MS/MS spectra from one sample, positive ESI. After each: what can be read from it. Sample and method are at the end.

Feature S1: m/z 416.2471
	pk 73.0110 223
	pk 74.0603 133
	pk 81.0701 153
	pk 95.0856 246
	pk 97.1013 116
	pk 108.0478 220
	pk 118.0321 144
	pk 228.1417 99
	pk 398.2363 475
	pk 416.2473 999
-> Tentative composition C21H38NO5S+. Elutes at 8.9 min.
Assigned peaks: 73.0110 C3H5S+ | 74.0603 C3H8NO+ | 81.0701 C6H9+ | 95.0856 C7H11+ | 97.1013 C7H13+ | 108.0478 C3H10NOS+ | 118.0321 C4H8NOS+ | 228.1417 C12H22NOS+ | 398.2363 C21H36NO4S+ loss of H2O | 416.2473 precursor

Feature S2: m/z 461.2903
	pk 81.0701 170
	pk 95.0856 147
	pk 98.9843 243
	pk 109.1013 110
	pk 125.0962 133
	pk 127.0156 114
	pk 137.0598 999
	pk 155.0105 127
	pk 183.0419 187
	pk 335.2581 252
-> Tentative composition C27H41O6+. Elutes at 12.3 min.
Assigned peaks: 81.0701 C6H9+ | 95.0856 C7H11+ | 109.1013 C8H13+ | 125.0962 C8H13O+ | 137.0598 C8H9O2+ | 335.2581 C21H35O3+

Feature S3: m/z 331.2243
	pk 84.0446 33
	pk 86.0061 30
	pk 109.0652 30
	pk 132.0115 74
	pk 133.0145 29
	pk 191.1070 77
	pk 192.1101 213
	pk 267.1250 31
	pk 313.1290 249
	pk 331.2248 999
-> Tentative composition C19H32NaO3+. Another ion of the same compound would help confirm this. Elutes at 13.7 min.

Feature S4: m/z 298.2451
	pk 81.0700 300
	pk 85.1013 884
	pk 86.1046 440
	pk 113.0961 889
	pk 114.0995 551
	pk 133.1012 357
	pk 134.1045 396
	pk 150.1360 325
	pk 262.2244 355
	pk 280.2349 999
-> Tentative composition C18H33O3+. What was isolated is the M+1 isotope of that ion. Elutes at 11.5 min.

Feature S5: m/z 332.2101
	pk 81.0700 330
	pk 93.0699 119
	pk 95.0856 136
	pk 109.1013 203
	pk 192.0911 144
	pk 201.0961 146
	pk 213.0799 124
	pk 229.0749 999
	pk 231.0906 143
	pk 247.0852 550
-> Low-mass fragments fit 109.1013 C8H13+, 95.0856 C7H11+, 93.0699 C7H9+, 81.0700 C6H9+. Elutes at 11.4 min.

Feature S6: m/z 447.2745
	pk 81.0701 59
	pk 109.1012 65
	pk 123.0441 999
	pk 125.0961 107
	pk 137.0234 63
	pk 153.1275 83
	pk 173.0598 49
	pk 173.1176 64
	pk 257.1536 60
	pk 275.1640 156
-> C26H39O6+; most likely C26H38O6 as [M+H]+. No structure assigned. Elutes at 11.8 min.
Assigned peaks: 81.0701 C6H9+ | 109.1012 C8H13+ | 123.0441 C7H7O2+ | 125.0961 C8H13O+ | 137.0234 C7H5O3+ | 153.1275 C10H17O+ | 173.0598 C11H9O2+ | 173.1176 C9H17O3+ | 257.1536 C17H21O2+ | 275.1640 C17H23O3+

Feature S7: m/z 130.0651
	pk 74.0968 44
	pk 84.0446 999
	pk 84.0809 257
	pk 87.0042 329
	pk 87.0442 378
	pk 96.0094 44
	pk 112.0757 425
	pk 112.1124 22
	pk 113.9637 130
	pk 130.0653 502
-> Unassigned. Elutes at 14.3 min.

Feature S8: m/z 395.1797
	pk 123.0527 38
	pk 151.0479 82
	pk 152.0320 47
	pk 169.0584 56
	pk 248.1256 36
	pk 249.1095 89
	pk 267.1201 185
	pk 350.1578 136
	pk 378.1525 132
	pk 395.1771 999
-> C17H28N2NaO7+; most likely C17H28N2O7 as [M+Na]+. No structure assigned. Elutes at 9.2 min.
Assigned peaks: 123.0527 C4H8N2NaO+ | 151.0479 C5H8N2NaO2+ | 152.0320 C5H7NNaO3+ | 169.0584 C5H10N2NaO3+ | 248.1256 C12H19NNaO3+ | 249.1095 C12H18NaO4+ | 267.1201 C12H20NaO5+ | 350.1578 C16H25NNaO6+ loss of CH3NO | 378.1525 C17H25NNaO7+ loss of NH3 | 395.1771 precursor

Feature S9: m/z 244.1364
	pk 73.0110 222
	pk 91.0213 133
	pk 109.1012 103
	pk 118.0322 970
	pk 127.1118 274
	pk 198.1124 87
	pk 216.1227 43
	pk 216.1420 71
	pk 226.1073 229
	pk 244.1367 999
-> Tentative composition C12H22NO2S+. Elutes at 11.6 min.
Ranked candidates for C12H21NO2S [M+H]+: 28% N-[(3S)-2-oxothiolan-3-yl]octanamide, CCCCCCCC(=O)NC1CCSC1=O | 72% not listed
Assigned peaks: 73.0110 C3H5S+ | 91.0213 C3H7OS+ | 109.1012 C8H13+ | 118.0322 C4H8NOS+ | 127.1118 C8H15O+ | 216.1420 C11H22NOS+ loss of CO | 244.1367 precursor

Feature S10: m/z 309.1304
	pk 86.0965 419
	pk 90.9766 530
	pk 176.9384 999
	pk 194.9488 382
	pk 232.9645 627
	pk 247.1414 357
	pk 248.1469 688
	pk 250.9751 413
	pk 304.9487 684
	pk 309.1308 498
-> Low-mass fragments fit 86.0965 C5H12N+. Elutes at 15.5 min.

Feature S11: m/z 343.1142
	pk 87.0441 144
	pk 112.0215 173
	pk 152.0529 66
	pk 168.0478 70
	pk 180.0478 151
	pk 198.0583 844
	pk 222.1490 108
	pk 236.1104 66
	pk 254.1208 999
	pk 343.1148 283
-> Tentative composition C15H23N2O3S2+. Elutes at 9.0 min.
Assigned peaks: 87.0441 C4H7O2+ | 112.0215 C5H6NS+ | 152.0529 C8H10NS+ | 168.0478 C8H10NOS+ | 180.0478 C9H10NOS+ | 198.0583 C9H12NO2S+ | 222.1490 C13H20NO2+ | 236.1104 C13H18NOS+ | 254.1208 C13H20NO2S+ loss of C2H3NOS | 343.1148 precursor

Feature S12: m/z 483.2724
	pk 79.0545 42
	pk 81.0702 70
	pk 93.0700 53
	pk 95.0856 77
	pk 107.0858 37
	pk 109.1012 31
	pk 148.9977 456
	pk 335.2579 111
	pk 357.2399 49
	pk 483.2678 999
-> Low-mass fragments fit 109.1012 C8H13+, 107.0858 C8H11+, 95.0856 C7H11+, 93.0700 C7H9+, 81.0702 C6H9+, 79.0545 C6H7+. Elutes at 12.3 min.

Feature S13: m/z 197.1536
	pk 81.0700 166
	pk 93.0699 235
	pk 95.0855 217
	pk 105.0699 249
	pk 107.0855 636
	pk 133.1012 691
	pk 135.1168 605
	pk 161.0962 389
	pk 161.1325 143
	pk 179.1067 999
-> Ion formula C12H21O2+; adduct and structure open. Elutes at 9.0 min.
Assigned peaks: 81.0700 C6H9+ | 93.0699 C7H9+ | 95.0855 C7H11+ | 105.0699 C8H9+ loss of C4H12O2 | 107.0855 C8H11+ loss of C4H10O2 | 133.1012 C10H13+ loss of C2H8O2 | 135.1168 C10H15+ loss of C2H6O2 | 161.1325 C12H17+ loss of 2 H2O

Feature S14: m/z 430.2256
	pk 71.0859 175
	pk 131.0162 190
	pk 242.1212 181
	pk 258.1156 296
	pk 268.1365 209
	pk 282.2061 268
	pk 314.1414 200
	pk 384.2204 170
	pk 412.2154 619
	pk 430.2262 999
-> C21H36NO6S+; most likely C21H35NO6S as [M+H]+. No structure assigned. Elutes at 9.9 min.
Assigned peaks: 71.0859 C5H11+ | 131.0162 C5H7O2S+ | 242.1212 C12H20NO2S+ | 258.1156 C12H20NO3S+ | 268.1365 C14H22NO2S+ | 282.2061 C16H28NO3+ | 314.1414 C15H24NO4S+ | 384.2204 C20H34NO4S+ loss of CH2O2 | 412.2154 C21H34NO5S+ loss of H2O | 430.2262 precursor

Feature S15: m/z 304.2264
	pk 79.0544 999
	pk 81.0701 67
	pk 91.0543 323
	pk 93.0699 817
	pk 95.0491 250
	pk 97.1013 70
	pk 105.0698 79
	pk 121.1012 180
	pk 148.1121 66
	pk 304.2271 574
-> Tentative composition C19H30NO2+. Elutes at 12.8 min.
Assigned peaks: 79.0544 C6H7+ | 81.0701 C6H9+ | 91.0543 C7H7+ | 93.0699 C7H9+ | 95.0491 C6H7O+ | 97.1013 C7H13+ | 105.0698 C8H9+ | 121.1012 C9H13+ | 148.1121 C10H14N+ | 304.2271 precursor

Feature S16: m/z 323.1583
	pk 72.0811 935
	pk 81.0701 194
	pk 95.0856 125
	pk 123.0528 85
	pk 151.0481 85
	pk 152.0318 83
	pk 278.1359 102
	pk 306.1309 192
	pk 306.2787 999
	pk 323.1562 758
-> Tentative composition C14H24N2NaO5+. Another ion of the same compound would help confirm this. Elutes at 9.7 min.
Assigned peaks: 72.0811 C4H10N+ | 81.0701 C6H9+ | 95.0856 C7H11+ | 123.0528 C4H8N2NaO+ | 151.0481 C5H8N2NaO2+ | 152.0318 C5H7NNaO3+ | 278.1359 C13H21NNaO4+ loss of CH3NO | 306.1309 C14H21NNaO5+ loss of NH3 | 323.1562 precursor

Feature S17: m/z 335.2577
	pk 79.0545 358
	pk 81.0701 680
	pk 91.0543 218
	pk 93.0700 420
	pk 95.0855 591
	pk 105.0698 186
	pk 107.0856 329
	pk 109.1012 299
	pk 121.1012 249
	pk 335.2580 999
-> Tentatively the lipid MG 18:3 (C21H36O4, [M+H-H2O]+). Elutes at 10.2 min.
Assigned peaks: 79.0545 C6H7+ | 81.0701 C6H9+ | 91.0543 C7H7+ | 93.0700 C7H9+ | 95.0855 C7H11+ | 105.0698 C8H9+ | 107.0856 C8H11+ | 109.1012 C8H13+ | 121.1012 C9H13+ | 335.2580 precursor

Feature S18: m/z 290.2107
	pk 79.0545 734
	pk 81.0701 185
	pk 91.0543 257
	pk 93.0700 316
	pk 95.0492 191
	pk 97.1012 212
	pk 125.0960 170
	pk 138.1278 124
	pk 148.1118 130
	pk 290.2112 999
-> Tentative composition C18H28NO2+. Elutes at 12.0 min.
Assigned peaks: 79.0545 C6H7+ | 81.0701 C6H9+ | 91.0543 C7H7+ | 93.0700 C7H9+ | 95.0492 C6H7O+ | 97.1012 C7H13+ | 125.0960 C8H13O+ | 138.1278 C9H16N+ | 148.1118 C10H14N+ | 290.2112 precursor

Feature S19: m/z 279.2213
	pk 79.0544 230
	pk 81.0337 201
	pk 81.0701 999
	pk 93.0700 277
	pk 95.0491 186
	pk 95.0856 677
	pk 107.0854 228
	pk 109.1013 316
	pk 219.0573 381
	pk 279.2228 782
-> Low-mass fragments fit 79.0544 C6H7+. Elutes at 13.5 min.

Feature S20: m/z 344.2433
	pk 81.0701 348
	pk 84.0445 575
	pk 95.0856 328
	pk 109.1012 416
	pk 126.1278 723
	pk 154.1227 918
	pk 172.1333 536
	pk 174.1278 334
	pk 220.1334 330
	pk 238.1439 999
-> Tentative composition C18H34NO5+. Another ion of the same compound would help confirm this. Elutes at 9.9 min.
Assigned peaks: 81.0701 C6H9+ | 95.0856 C7H11+ | 109.1012 C8H13+ | 154.1227 C9H16NO+ | 172.1333 C9H18NO2+ | 174.1278 C12H16N+

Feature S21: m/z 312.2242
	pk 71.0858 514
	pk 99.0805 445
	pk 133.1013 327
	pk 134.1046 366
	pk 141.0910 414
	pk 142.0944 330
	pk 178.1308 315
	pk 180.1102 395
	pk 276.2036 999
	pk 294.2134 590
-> Ion formula C18H31O4+; adduct and structure open. What was isolated is the M+1 isotope of that ion. Elutes at 10.5 min.

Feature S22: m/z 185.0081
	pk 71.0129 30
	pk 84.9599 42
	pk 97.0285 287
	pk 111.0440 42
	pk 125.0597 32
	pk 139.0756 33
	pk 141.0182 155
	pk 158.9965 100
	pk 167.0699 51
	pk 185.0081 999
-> Likely Chelidonic acid, O=C(O)c1cc(=O)cc(C(=O)O)o1 (C7H4O6, [M+H]+). Elutes at 15.9 min.
Ranked candidates for C7H4O6 [M+H]+: 70% Chelidonic acid, O=C(O)c1cc(=O)cc(C(=O)O)o1 | 11% 4-oxopyran-2,3-dicarboxylic acid, O=C(O)c1occc(=O)c1C(=O)O | 19% not listed
Assigned peaks: 71.0129 C3H3O2+ | 97.0285 C5H5O2+ loss of C2O4 | 141.0182 C6H5O4+ loss of CO2 | 185.0081 precursor

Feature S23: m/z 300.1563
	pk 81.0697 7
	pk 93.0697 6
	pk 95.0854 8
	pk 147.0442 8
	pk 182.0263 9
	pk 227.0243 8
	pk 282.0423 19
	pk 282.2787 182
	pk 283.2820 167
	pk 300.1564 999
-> Ion formula C16H23NNaO3+; adduct and structure open. Another ion of the same compound would help confirm this. Elutes at 10.3 min.

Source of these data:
Species: Solanum lycopersicum
Acquired on: Q Exactive
Preparation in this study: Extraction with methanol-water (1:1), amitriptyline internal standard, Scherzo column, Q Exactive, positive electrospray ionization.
Extract: methanol-water (1:1)
Material: Seed
Method: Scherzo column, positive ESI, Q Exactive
Project: Tomato Endophyte Positive Mode
Tags: Tomato, Endophyte
